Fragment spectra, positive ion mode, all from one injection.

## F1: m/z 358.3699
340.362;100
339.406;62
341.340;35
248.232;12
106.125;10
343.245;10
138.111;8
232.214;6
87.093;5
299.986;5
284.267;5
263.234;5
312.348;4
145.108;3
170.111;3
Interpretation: Composition C22H48NO2+; not identified further. Observed at 16.5 min.

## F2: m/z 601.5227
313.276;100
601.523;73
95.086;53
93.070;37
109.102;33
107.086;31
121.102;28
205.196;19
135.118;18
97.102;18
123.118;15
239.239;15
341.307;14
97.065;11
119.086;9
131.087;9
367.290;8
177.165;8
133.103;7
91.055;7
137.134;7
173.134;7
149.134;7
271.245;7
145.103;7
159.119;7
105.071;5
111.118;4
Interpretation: Best ion formula, uncertain: C39H69O4+. Observed at 16.6 min.

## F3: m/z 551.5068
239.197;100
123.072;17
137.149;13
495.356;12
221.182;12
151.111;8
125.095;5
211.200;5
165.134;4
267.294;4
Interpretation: Composition C35H67O4+; not identified further. A better scan would help confirm this. Some main peaks are unassigned, so the spectrum may be mixed. Observed at 16.8 min.

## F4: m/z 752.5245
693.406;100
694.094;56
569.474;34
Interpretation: Composition C40H76NNaO8P+; not identified further. A better scan would help confirm this. Some main peaks are unassigned, so the spectrum may be mixed. Observed at 16.8 min.

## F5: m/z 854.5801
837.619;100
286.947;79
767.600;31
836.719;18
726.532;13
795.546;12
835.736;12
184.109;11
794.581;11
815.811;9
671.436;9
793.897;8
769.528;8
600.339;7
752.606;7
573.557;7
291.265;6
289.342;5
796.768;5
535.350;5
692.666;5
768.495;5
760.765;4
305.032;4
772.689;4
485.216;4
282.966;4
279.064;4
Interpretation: Best ion formula, uncertain: C43H85NO13P+. A better scan would help confirm this. Observed at 16.8 min.

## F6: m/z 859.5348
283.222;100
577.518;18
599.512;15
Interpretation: Best ion formula, uncertain: C43H81NaO13P+. A better scan would help confirm this. Observed at 16.9 min.

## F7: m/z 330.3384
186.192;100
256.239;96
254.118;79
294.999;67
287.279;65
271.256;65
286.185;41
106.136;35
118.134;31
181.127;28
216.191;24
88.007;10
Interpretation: Best ion formula, uncertain: C20H44NO2+. Some main peaks are unassigned, so the spectrum may be mixed. Observed at 16.9 min.

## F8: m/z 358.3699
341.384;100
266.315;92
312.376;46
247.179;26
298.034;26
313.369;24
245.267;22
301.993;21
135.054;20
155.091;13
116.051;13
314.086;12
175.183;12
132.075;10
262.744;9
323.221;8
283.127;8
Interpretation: Best ion formula, uncertain: C22H48NO2+. Observed at 17.0 min.

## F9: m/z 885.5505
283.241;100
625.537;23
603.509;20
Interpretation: Probably PI 36:2, C45H83O13P, as [M+Na]+. A better scan would help confirm this. (p = 0.72). Observed at 17.0 min.

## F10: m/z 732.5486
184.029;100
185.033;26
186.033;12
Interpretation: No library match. Ranked ion formulas (unconfirmed): C40H80NO6P2+, score 0.21. Observed at 17.1 min.

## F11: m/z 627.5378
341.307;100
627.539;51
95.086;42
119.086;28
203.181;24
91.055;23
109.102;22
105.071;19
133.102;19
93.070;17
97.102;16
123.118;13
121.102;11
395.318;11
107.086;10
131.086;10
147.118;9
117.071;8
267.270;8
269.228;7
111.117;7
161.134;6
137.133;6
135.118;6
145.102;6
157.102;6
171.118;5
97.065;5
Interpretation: Best ion formula, uncertain: C41H71O4+. Observed at 17.1 min.

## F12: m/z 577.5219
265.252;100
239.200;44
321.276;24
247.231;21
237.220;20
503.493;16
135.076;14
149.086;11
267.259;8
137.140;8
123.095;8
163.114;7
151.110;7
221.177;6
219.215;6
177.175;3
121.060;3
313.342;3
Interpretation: Composition C37H69O4+; not identified further. A better scan would help confirm this. Observed at 17.1 min.

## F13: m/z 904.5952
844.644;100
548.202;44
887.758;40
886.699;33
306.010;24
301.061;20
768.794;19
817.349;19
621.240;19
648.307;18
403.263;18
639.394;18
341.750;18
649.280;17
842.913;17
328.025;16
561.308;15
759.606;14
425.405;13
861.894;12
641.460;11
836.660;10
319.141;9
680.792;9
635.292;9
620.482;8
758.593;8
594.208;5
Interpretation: Best ion formula, uncertain: C47H87NO13P+. A better scan would help confirm this. Some main peaks are unassigned, so the spectrum may be mixed. Observed at 17.2 min.

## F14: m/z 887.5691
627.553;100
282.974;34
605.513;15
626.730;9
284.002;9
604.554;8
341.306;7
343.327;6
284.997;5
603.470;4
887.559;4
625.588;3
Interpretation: A weak lead: PI 38:4, C47H83O13P, [M+H]+. (p = 0.51). Observed at 17.2 min.

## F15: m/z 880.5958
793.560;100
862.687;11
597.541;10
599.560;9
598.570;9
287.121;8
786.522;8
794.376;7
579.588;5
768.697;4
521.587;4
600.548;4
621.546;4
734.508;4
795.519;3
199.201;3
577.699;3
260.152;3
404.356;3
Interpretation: Fragments: 599.560 C44H71+, 597.541 C37H74O3P+. Best ion formula, uncertain: C45H87NO13P+. Observed at 17.2 min.

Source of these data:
Sample origin: Homo sapiens
Instrument: LTQ Orbitrap Velos
Strain: HEK293T
Time: 48 h
Treatment: viral protein ORF3a plasmid
Material: cells
Dataset: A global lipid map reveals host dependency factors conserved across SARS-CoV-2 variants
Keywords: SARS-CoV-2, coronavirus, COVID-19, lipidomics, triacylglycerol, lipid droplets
